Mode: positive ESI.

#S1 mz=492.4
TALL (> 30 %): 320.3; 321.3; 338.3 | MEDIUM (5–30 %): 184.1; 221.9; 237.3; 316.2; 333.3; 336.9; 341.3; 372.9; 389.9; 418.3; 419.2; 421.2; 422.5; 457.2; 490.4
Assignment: Best ion formula, uncertain: C25H51NO6P+. This scan alone may not settle the call. Retention time: 425 s.

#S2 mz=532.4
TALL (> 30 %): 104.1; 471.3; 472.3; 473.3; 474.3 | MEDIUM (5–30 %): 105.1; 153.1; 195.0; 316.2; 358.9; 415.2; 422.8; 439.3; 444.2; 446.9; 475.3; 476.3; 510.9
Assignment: Best ion formula, uncertain: C26H56NNaO6P+. This scan alone may not settle the call. Retention time: 426 s.

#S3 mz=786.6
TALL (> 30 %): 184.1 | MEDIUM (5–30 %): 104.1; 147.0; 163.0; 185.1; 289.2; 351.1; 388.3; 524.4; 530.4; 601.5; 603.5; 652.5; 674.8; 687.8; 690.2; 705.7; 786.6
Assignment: Ion C44H85NO8P+, likely [M]+ of C44H85NO8P; structure open. This scan alone may not settle the call. Retention time: 426 s.

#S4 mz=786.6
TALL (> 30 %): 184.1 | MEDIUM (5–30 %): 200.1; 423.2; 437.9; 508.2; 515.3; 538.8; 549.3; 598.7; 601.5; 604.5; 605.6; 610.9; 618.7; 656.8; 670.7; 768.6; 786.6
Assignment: Ion C44H85NO8P+, likely [M]+ of C44H85NO8P; structure open. This scan alone may not settle the call. Retention time: 428 s.

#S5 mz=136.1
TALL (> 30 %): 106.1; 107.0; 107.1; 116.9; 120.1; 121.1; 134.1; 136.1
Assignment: The ion is C9H14N+. Retention time: 429 s.

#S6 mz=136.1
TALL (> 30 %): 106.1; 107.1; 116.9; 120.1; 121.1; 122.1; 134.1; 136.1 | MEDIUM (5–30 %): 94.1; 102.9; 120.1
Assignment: The ion is C9H14N+. Retention time: 430 s.

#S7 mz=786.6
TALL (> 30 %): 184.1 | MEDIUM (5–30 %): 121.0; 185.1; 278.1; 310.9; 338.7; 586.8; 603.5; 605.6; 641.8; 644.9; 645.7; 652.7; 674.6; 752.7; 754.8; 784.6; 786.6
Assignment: Ion C44H85NO8P+, likely [M]+ of C44H85NO8P; structure open. Class: Glycerophospholipids. Retention time: 431 s.

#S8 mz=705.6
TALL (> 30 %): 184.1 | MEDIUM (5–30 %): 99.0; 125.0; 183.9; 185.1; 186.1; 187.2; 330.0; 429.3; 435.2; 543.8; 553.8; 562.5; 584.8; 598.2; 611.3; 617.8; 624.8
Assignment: Ion C39H82N2O6P+, likely [M+H]+ of C39H81N2O6P; structure open. Retention time: 435 s.

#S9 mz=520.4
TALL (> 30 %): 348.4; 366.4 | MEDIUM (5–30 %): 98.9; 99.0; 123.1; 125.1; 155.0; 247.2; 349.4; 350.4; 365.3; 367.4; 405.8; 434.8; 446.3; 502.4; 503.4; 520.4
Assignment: Likely the lipid LPE O-22:2 (C27H54NO6P, [M+H]+). This scan alone may not settle the call. Retention time: 462 s.

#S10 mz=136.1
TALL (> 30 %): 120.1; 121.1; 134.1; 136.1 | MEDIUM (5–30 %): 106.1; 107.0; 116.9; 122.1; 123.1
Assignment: The ion is C9H14N+. Retention time: 468 s.

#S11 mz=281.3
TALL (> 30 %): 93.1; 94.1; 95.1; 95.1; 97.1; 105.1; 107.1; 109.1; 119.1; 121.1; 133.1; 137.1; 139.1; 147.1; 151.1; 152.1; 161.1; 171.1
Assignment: Best ion formula, uncertain: C18H33O2+. This scan alone may not settle the call. Retention time: 471 s.

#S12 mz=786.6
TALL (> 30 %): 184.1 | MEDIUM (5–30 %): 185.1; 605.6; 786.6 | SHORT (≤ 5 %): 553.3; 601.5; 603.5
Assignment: Best ion formula, uncertain: C44H85NO8P+. This scan alone may not settle the call. Retention time: 476 s.

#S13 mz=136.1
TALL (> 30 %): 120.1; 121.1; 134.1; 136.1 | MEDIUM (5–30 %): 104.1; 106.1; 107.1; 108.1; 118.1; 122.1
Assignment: The ion is C9H14N+. This scan alone may not settle the call. Retention time: 509 s.

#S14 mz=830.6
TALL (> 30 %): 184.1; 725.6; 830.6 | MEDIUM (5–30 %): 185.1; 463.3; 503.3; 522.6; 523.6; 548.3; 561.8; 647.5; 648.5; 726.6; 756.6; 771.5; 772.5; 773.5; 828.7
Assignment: Tentatively the lipid PC 40:7;O (C48H82NO9P, [M+H-H2O]+). Retention time: 523 s.

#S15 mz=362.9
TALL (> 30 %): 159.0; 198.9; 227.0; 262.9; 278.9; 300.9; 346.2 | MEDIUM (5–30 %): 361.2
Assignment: Reads as inorganic or metal-containing ion. Retention time: 539 s.

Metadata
Organism: Homo sapiens
Acquired on: maXis
Study design: Longitudinal sputum samples from cystic fibrosis patients were profiled by untargeted LC-MS/MS to see how the sputum metabolome changes through pulmonary exacerbation, treatment and stable periods. The design also examines patient-to-patient variation, including one patient followed over several exacerbations.
Preparation in this study: Sputum extracted sequentially with ethyl acetate then methanol, dried and redissolved in methanol. Bruker maXis qTOF, water/acetonitrile gradient with 0.1% formic acid, 840 s run, positive ion data-dependent MS/MS.
Sample metadata: method: Bruker maXis qTOF, positive mode, LC-MS/MS; clinical group: cystic fibrosis; extract: ethyl acetate then methanol; material: sputum
Title: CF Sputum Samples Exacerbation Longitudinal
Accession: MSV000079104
